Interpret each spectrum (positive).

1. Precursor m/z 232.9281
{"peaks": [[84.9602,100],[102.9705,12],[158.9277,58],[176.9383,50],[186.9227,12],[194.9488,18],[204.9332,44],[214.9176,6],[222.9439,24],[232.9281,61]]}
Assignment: Reads as inorganic or metal-containing ion. Observed at 0.6 min.

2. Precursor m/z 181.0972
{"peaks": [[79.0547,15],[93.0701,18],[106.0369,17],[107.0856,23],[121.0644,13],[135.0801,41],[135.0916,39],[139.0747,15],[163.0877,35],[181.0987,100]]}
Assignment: Composition C9H13N2O2+; not identified further. Observed at 2.6 min.
Fragment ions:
  181.0987 precursor
  163.0877 C9H11N2O+ loss of H2O
  139.0747 C8H11O2+ loss of CH2N2
  135.0916 C8H11N2+ loss of CH2O2
  121.0644 C8H9O+ loss of CH4N2O
  107.0856 C8H11+ loss of CH2N2O2
  93.0701 C7H9+ loss of C2H4N2O2
  79.0547 C6H7+

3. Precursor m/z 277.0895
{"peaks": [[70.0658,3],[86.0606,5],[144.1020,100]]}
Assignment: By mass alone: 86.0606 C4H8NO+. Observed at 0.6 min.

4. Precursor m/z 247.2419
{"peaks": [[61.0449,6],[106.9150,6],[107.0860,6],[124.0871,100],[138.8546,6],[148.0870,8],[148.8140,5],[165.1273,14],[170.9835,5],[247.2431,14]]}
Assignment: Ion formula probably C18H31+. This ion alone may not settle the call. Much of the strong signal is not assigned to this ion. Observed at 10.3 min.

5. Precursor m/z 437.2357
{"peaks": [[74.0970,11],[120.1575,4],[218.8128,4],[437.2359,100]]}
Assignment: Composition C18H38NaO10+; not identified further. This ion alone may not settle the call. Observed at 3.1 min.

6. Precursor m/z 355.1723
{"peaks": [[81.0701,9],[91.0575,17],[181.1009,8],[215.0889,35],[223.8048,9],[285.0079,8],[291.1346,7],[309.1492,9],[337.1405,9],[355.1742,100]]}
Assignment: By mass alone: 81.0701 C6H9+. Tentative formulas, best first: C22H27O2S+, score 0.10. Observed at 6.4 min.

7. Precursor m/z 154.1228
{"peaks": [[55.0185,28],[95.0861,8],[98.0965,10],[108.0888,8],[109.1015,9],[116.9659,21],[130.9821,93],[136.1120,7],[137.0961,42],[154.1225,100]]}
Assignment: Composition C9H16NO+; not identified further. Observed at 0.7 min.

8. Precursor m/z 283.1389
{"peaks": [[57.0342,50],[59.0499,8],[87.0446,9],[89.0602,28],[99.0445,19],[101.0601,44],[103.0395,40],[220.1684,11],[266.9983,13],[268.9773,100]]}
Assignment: By mass alone: 103.0395 C4H7O3+, 101.0601 C5H9O2+, 89.0602 C4H9O2+, 87.0446 C4H7O2+. Often a marker: 89.0602 (polyethylene glycol unit); isomers are possible. Observed at 1.6 min.

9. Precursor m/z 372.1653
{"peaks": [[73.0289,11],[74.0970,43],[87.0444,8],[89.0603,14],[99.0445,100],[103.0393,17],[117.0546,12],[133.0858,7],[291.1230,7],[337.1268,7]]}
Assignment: Ion formula probably C17H26NO8+. Observed at 2.9 min.
Fragment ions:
  291.1230 C16H19O5+ loss of CH7NO3
  133.0858 C6H13O3+
  117.0546 C5H9O3+
  103.0393 C4H7O3+
  99.0445 C5H7O2+
  89.0603 C4H9O2+
  87.0444 C4H7O2+
  74.0970 C4H12N+
  73.0289 C3H5O2+

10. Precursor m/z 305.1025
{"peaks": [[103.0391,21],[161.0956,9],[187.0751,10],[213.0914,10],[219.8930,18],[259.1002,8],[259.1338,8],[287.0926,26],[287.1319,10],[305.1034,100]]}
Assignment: Losses from the precursor: H2O to 287.0926. By mass alone: 103.0391 C4H7O3+. Observed at 2.7 min.

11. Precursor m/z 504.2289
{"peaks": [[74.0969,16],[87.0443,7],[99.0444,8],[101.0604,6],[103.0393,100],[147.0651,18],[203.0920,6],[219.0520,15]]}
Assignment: By mass alone: 147.0651 C6H11O4+, 103.0393 C4H7O3+, 99.0444 C5H7O2+, 87.0443 C4H7O2+, 74.0969 C4H12N+. Observed at 3.2 min.

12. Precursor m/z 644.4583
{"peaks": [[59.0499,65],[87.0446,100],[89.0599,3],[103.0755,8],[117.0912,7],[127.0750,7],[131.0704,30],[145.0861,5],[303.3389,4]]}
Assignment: Ion formula probably C31H66NO12+. Observed at 8.5 min.
Fragment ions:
  145.0861 C7H13O3+
  131.0704 C6H11O3+
  127.0750 C7H11O2+
  117.0912 C6H13O2+
  103.0755 C5H11O2+
  87.0446 C4H7O2+
  59.0499 C3H7O+

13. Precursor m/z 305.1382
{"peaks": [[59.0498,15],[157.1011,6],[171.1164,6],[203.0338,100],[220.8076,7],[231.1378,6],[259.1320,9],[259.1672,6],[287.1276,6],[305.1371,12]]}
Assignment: Ion C17H21O5+, likely [M+H]+ of C17H20O5; structure open. Observed at 5.7 min.
Fragment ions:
  305.1371 precursor
  287.1276 C17H19O4+ loss of H2O
  231.1378 C15H19O2+ loss of C2H2O3
  203.0338 C11H7O4+
  171.1164 C13H15+
  157.1011 C12H13+
  59.0498 C3H7O+

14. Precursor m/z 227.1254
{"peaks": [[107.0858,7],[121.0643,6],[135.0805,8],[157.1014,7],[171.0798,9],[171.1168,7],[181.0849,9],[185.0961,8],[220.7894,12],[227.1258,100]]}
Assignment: Composition C10H20NaO4+; not identified further. This ion alone may not settle the call. Observed at 3.6 min.

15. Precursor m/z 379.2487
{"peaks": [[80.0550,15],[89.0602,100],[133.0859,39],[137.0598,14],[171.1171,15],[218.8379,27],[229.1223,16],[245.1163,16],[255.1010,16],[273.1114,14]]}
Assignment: By mass alone: 171.1171 C13H15+, 137.0598 C8H9O2+, 133.0859 C6H13O3+, 89.0602 C4H9O2+. Often a marker: 133.0859 (polyethylene glycol unit), 89.0602 (polyethylene glycol unit); isomers are possible. Tentative formulas, best first: C22H35O5+, score 0.26. Observed at 4.3 min.

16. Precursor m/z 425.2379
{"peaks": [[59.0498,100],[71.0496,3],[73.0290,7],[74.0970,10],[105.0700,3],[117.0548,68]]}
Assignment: Ion formula probably C19H37O10+. This ion alone may not settle the call. Observed at 5.6 min.
Fragment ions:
  117.0548 C5H9O3+
  73.0290 C3H5O2+
  59.0498 C3H7O+

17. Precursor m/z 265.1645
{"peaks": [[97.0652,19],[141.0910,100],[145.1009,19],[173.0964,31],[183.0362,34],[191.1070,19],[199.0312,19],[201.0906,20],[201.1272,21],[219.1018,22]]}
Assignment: Ion C12H25O6+, likely [M+H]+ of C12H24O6; structure open. Observed at 4.2 min.

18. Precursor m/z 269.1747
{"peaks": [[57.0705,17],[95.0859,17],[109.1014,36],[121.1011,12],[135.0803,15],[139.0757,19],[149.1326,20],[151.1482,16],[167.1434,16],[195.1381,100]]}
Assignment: Ion C15H25O4+, likely [M+H]+ of C15H24O4; structure open. Observed at 9.4 min.
Fragment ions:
  195.1381 C12H19O2+ loss of C3H6O2
  167.1434 C11H19O+
  151.1482 C11H19+
  149.1326 C11H17+
  139.0757 C8H11O2+
  135.0803 C9H11O+
  121.1011 C9H13+
  109.1014 C8H13+
  95.0859 C7H11+
  57.0705 C4H9+

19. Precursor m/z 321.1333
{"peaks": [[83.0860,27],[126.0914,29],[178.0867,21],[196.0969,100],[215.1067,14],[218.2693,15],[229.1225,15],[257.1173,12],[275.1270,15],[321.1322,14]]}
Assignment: Ion formula probably C17H21O6+. Much of the strong signal is not assigned to this ion. Observed at 4.3 min.

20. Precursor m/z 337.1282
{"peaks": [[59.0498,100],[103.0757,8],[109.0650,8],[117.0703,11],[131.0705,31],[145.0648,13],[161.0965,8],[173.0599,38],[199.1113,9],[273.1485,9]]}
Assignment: Ion C17H21O7+, likely [M+H]+ of C17H20O7; structure open. Observed at 5.3 min.
Fragment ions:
  199.1113 C14H15O+
  173.0599 C11H9O2+
  161.0965 C11H13O+
  145.0648 C10H9O+
  131.0705 C6H11O3+
  117.0703 C9H9+
  109.0650 C7H9O+
  103.0757 C5H11O2+
  59.0498 C3H7O+

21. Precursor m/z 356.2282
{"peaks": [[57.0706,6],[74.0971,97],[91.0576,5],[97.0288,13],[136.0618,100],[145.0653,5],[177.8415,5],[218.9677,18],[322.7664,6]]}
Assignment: By mass alone: 136.0618 C5H6N5+, 97.0288 C5H5O2+. Often a marker: 136.0618 (protonated adenine); isomers are possible. Observed at 1.6 min.

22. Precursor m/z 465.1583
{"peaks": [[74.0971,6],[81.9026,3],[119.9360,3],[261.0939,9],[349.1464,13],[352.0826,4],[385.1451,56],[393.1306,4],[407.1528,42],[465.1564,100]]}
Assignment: Ion formula probably C17H30NaO13+. This ion alone may not settle the call. Observed at 2.8 min.
Fragment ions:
  465.1564 precursor
  407.1528 C15H28NaO11+ loss of C2H2O2
  349.1464 C13H26NaO9+
  261.0939 C9H18NaO7+

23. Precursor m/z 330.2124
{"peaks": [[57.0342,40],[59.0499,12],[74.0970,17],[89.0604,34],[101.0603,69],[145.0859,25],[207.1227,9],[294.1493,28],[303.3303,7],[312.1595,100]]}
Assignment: Ion formula probably C13H32NO8+. Observed at 1.8 min.
Fragment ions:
  145.0859 C7H13O3+
  101.0603 C5H9O2+
  89.0604 C4H9O2+
  59.0499 C3H7O+
  57.0342 C3H5O+
Candidates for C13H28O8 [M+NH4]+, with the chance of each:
  OCCOCCOCC(COCCOCCO)OCCO, p=0.12
  pentaerythritol ethoxylate (3/4 EO/OH), OCCOCC(COCCO)(COCCO)COCCO, p=0.11
  1-[1,5,5-tris(1-hydroxyethoxy)pentoxy]ethanol, CC(O)OC(CCCC(OC(C)O)OC(C)O)OC(C)O, p=0.04
  OCCOCCOCCOCC(COCCO)OCCO (in silico), p=0.03
  other, p=0.70

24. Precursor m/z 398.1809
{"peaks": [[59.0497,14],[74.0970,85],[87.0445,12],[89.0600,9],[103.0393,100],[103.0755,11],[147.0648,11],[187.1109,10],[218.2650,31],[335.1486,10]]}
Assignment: Ion formula probably C19H28NO8+. Observed at 4.9 min.
Fragment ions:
  335.1486 C18H23O6+ loss of CH5NO2
  147.0648 C6H11O4+
  103.0755 C5H11O2+
  103.0393 C4H7O3+
  89.0600 C4H9O2+
  87.0445 C4H7O2+
  59.0497 C3H7O+

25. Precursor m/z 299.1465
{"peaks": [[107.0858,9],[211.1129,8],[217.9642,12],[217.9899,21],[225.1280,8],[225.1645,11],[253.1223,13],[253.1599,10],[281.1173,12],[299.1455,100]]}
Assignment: By mass alone: 107.0858 C8H11+. Observed at 5.9 min.

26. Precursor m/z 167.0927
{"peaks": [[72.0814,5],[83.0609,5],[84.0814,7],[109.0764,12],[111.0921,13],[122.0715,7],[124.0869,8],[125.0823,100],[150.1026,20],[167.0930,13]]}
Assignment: Ion C7H11N4O+, likely [M+H]+ of C7H10N4O; structure open. Likely class: Organonitrogen compounds. Observed at 14.2 min.
Fragment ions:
  167.0930 precursor
  125.0823 C5H9N4+ loss of C2H2O
  124.0869 C6H10N3+ loss of HNCO
  122.0715 C6H8N3+ loss of CH3NO
  111.0921 C6H11N2+ loss of CN2O
  109.0764 C6H9N2+ loss of CH2N2O
  84.0814 C5H10N+ loss of C2HN3O
  83.0609 C4H7N2+ loss of C3H4N2O
  72.0814 C4H10N+ loss of C3HN3O
Candidates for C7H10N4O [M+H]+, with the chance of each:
  CC(=O)Nc1nc(C)nc(C)n1 (in silico), p=0.09
  CC(=O)Nc1nnc(C)c(C)n1 (in silico), p=0.05
  N-(4-amino-2-methylpyrimidin-5-yl)acetamide, CC(=O)Nc1cnc(C)nc1N, p=0.04
  other, p=0.82

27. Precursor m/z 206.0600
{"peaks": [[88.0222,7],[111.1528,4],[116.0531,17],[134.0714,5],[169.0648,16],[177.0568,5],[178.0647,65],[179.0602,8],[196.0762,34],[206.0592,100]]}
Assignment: Composition C14H8NO+; not identified further. Observed at 5.5 min.

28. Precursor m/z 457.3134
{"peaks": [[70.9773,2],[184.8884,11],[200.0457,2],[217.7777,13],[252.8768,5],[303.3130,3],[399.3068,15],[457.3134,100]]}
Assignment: Composition C23H46NaO7+; not identified further. This ion alone may not settle the call. Observed at 10.5 min.

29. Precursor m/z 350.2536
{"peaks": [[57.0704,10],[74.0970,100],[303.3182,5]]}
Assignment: Ion formula probably C17H36NO6+. Observed at 6.1 min.
Fragment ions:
  74.0970 C4H12N+
  57.0704 C4H9+

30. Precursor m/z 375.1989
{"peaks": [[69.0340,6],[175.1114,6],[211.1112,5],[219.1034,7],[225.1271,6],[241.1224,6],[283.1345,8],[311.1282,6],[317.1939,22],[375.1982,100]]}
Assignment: Composition C16H32NaO8+; not identified further. This ion alone may not settle the call. Observed at 4.6 min.

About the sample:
Source given for the study: environmental samples
Mass spectrometer: Q Exactive HF
Preparation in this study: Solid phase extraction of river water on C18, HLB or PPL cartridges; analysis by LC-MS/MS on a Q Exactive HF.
Extract: PPL solid phase extraction
Material: river water dissolved organic matter
Study: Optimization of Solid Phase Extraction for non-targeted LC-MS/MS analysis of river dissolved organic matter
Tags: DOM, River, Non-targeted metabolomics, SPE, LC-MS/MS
